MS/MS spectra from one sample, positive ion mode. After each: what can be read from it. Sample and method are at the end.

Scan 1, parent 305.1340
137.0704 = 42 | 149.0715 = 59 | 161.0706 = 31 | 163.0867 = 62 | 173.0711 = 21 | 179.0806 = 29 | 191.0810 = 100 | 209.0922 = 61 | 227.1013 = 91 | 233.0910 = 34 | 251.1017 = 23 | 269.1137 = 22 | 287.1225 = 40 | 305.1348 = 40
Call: Likely Deoxyfructosazine, OCC(O)C(O)Cc1cnc(C(O)C(O)C(O)CO)cn1 or a close isomer (C12H20N2O7, [M+H]+). (p = 0.74). Observed at 0.3 min.
Annotated peaks: 305.1348 C12H21N2O7+ (precursor); 269.1137 C12H17N2O5+ (2 H2O lost); 209.0922 C10H13N2O3+ (C2H8O4 lost); 191.0810 C10H11N2O2+; 173.0711 C10H9N2O+; 163.0867 C9H11N2O+; 161.0706 C9H9N2O+; 149.0715 C8H9N2O+; 137.0704 C7H9N2O+
Possible structures for C12H20N2O7 [M+H]+ (probability): 19% Deoxyfructosazine, OCC(O)C(O)Cc1cnc(C(O)C(O)C(O)CO)cn1; 12% OCC(O)C(O)Cc1cncc(C(O)C(O)C(O)CO)n1; 69% other

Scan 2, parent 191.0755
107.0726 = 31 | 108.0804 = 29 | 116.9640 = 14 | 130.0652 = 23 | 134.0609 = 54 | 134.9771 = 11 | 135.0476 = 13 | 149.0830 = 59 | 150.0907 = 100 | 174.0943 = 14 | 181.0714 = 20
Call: By mass alone: 130.0652 C9H8N+. Commonly read as 130.0652 (indole methylene), though other structures fit. Observed at 3.0 min.

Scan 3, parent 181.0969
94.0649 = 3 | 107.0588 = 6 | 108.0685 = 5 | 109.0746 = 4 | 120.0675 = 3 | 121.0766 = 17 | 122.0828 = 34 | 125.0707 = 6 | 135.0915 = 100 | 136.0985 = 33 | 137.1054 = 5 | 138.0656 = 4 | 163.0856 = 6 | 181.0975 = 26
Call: The ion is C9H13N2O2+. This scan alone may not settle the call. (p = 0.98). Observed at 2.9 min.
Annotated peaks: 181.0975 C9H13N2O2+ (precursor); 135.0915 C8H11N2+ (CH2O2 lost); 125.0707 C6H9N2O+ (C3H4O lost); 121.0766 C7H9N2+ (C2H4O2 lost)

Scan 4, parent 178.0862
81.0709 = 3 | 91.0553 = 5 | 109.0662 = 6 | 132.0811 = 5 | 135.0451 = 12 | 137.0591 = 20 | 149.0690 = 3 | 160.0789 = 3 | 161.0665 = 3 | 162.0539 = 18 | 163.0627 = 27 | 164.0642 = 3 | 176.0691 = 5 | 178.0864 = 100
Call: The ion is C10H12NO2+. This scan alone may not settle the call. (p = 0.96). Observed at 0.7 min.
Annotated peaks: 178.0864 C10H12NO2+ (precursor); 163.0627 C9H9NO2+•; 137.0591 C8H9O2+ (C2H3N lost); 135.0451 C8H7O2+ (C2H5N lost); 132.0811 C9H10N+ (CH2O2 lost); 81.0709 C6H9+ (C4H3NO2 lost)

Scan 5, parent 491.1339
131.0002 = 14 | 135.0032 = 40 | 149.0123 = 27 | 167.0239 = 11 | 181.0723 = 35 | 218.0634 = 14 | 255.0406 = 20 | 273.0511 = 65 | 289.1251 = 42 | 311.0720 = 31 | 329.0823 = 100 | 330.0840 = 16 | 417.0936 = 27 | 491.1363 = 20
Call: Neutral losses: C6H10O5 to 329.0823, C6H12O6 to 311.0720. Observed at 0.9 min.

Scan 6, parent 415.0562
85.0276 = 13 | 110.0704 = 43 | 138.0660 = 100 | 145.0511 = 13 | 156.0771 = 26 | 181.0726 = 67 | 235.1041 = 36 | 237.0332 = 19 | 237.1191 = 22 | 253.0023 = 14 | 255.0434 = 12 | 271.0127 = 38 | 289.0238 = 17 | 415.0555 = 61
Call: By mass alone: 156.0771 C6H10N3O2+, 145.0511 C7H5N4+, 138.0660 C6H8N3O+. Observed at 0.9 min.

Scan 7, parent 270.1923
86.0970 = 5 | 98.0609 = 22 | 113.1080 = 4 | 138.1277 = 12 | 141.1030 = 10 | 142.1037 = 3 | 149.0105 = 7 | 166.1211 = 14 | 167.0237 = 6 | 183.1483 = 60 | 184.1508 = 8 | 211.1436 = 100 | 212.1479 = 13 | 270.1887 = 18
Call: Tentatively cyclo(L-Leu-Arg), CC(C)CC1NC(=O)C(CCCNC(=N)N)NC1=O or a related isomer (C12H23N5O2, [M+H]+). (p = 0.52). Observed at 1.0 min.
Annotated peaks: 211.1436 C11H19N2O2+ (CH5N3 lost); 166.1211 C8H14N4+•; 141.1030 C7H13N2O+; 138.1277 C9H16N+; 98.0609 C5H8NO+; 86.0970 C5H12N+
Possible structures for C12H23N5O2 [M+H]+ (probability): 40% cyclo(L-Leu-Arg), CC(C)CC1NC(=O)C(CCCNC(=N)N)NC1=O; 7% CCC(C)C1NC(=O)C(CCCNC(=N)N)NC1=O (in silico); 53% other

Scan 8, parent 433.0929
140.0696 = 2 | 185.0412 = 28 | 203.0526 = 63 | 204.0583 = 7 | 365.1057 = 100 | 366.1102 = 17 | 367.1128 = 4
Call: Tentative formulas, best first: C20H16F3N4O2S+ (100% of fragment height). Observed at 0.2 min.

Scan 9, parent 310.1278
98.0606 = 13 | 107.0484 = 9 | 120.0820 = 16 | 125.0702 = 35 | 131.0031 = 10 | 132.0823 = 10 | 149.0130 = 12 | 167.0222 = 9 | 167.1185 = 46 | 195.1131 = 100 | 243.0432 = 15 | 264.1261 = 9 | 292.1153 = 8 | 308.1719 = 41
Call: The ion is C15H20NO6+. This scan alone may not settle the call. Some main peaks are unassigned, so the spectrum may be mixed. Observed at 0.7 min.

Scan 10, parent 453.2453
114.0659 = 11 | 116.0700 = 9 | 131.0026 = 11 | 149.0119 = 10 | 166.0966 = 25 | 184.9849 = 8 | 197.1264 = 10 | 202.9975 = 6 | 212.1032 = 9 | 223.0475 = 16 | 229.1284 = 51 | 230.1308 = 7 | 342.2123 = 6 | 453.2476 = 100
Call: By mass alone: 116.0700 C5H10NO2+, 114.0659 C4H8N3O+. Observed at 2.7 min.

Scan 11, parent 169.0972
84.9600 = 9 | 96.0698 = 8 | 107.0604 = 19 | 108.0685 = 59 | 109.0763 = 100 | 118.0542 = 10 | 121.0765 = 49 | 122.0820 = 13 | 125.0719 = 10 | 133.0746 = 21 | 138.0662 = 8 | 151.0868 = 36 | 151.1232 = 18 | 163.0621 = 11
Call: Best ion formula, uncertain: C8H13N2O2+. Possibly formed in the source. (p = 0.84). Observed at 0.8 min.
Annotated peaks: 151.0868 C8H11N2O+ (H2O lost); 125.0719 C6H9N2O+ (C2H4O lost); 121.0765 C7H9N2+ (CH4O2 lost); 109.0763 C6H9N2+ (C2H4O2 lost); 108.0685 C6H8N2+•; 107.0604 C6H7N2+ (C2H6O2 lost)

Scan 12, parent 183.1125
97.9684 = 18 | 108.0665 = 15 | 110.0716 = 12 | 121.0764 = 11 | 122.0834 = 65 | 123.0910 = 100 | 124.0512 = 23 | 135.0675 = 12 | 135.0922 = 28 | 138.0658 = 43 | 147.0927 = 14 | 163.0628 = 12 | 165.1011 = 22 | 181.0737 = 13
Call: Ion C9H15N2O2+, likely [M+H]+ of C9H14N2O2; structure open. Class: Diazines. This scan alone may not settle the call. (p = 0.92). Observed at 1.2 min.
Annotated peaks: 147.0927 C9H11N2+ (2 H2O lost); 135.0922 C8H11N2+ (CH4O2 lost); 135.0675 C8H9NO+•; 124.0512 C7H8O2+•; 123.0910 C7H11N2+ (C2H4O2 lost); 122.0834 C7H10N2+•; 121.0764 C7H9N2+ (C2H6O2 lost)

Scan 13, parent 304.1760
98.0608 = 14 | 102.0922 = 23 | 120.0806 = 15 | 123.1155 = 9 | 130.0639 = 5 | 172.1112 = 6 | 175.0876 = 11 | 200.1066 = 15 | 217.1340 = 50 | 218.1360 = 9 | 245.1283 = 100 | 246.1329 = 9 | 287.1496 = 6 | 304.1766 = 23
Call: Tentatively N=C(N)NCCCC1NC(=O)C(Cc2ccccc2)NC1=O or a related isomer (C15H21N5O2, [M+H]+). (p = 0.59). Observed at 1.1 min.
Annotated peaks: 304.1766 C15H22N5O2+ (precursor); 287.1496 C15H19N4O2+ (NH3 lost); 245.1283 C14H17N2O2+ (CH5N3 lost); 217.1340 C13H17N2O+ (C2H5N3O lost); 200.1066 C13H14NO+; 175.0876 C10H11N2O+; 120.0806 C8H10N+; 102.0922 C5H12NO+; 98.0608 C5H8NO+
Possible structures for C15H21N5O2 [M+H]+ (probability): 59% N=C(N)NCCCC1NC(=O)C(Cc2ccccc2)NC1=O; 41% other

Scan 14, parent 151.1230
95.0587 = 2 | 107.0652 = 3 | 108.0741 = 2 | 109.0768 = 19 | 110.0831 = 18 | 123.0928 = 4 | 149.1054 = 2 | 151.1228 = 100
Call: The ion is C9H15N2+. This scan alone may not settle the call. (p = 0.97). Observed at 1.0 min.
Annotated peaks: 151.1228 C9H15N2+ (precursor); 123.0928 C7H11N2+ (C2H4 lost); 109.0768 C6H9N2+ (C3H6 lost)

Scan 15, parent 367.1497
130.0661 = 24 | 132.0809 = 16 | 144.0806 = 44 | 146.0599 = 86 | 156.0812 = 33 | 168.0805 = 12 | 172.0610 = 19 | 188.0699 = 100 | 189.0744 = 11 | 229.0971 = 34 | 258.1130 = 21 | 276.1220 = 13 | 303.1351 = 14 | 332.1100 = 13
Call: Tentatively 1-beta-D-Glucopyranosyl-L-tryptophan, NC(Cc1cn(C2OC(CO)C(O)C(O)C2O)c2ccccc12)C(=O)O (C17H22N2O7, [M+H]+). Class: Nucleoside and nucleotide analogues. (p = 0.57). Observed at 1.1 min.
Annotated peaks: 303.1351 C16H19N2O4+ (CH2O2 + H2O lost); 258.1130 C15H16NO3+; 229.0971 C13H13N2O2+; 188.0699 C11H10NO2+; 172.0610 C7H10NO4+; 168.0805 C12H10N+; 156.0812 C11H10N+; 146.0599 C9H8NO+; 144.0806 C10H10N+; 132.0809 C9H10N+; 130.0661 C9H8N+
Possible structures for C17H22N2O7 [M+H]+ (probability): 57% 1-beta-D-Glucopyranosyl-L-tryptophan, NC(Cc1cn(C2OC(CO)C(O)C(O)C2O)c2ccccc12)C(=O)O; 9% Tryptophan 2-C-mannoside, NC(Cc1c(C2OC(CO)C(O)C(O)C2O)[nH]c2ccccc12)C(=O)O; 34% other

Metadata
Source given for the study: food metagenome
Acquired on: maXis
Study design: Untargeted LC-MS/MS metabolomics of simple and complex foods extracted in ethanol, part of a global food survey (plate 1). Samples were run at different dilutions alongside solvent blanks and standard mixes.
Preparation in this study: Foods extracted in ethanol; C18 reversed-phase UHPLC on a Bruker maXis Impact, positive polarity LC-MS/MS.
Material: food
Dose: 10x dilution
Method: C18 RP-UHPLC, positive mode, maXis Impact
Extract: ethanol
Study: FOOD Project - Plate 1
Keywords: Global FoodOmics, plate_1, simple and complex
